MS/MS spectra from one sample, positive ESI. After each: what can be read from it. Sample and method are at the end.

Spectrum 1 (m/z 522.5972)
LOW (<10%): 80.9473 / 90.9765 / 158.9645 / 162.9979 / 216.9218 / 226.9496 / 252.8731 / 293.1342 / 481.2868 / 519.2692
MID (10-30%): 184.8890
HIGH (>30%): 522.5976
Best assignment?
Likely inorganic or metal-containing ion. Observed at 10.2 min.

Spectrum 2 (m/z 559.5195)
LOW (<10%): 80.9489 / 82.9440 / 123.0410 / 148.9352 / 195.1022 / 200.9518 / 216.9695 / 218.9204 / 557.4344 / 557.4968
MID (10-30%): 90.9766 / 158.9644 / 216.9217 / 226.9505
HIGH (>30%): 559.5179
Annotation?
Likely inorganic or metal-containing ion. Observed at 10.3 min.

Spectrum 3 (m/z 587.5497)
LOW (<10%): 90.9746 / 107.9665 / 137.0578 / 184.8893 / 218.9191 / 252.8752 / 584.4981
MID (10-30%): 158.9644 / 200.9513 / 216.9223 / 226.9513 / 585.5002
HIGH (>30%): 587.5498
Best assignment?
Likely inorganic or metal-containing ion. Observed at 10.2 min.

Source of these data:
Organism: Mus musculus
Instrument: maXis
Method: C18 reverse phase, positive ESI, Bruker maXis Impact
Health: healthy
Treatment: Salmonella infection
Time: day 10
Sex: female
Material: feces
Extract: 50% methanol
Project: SEED - Mouse Fecal Samples
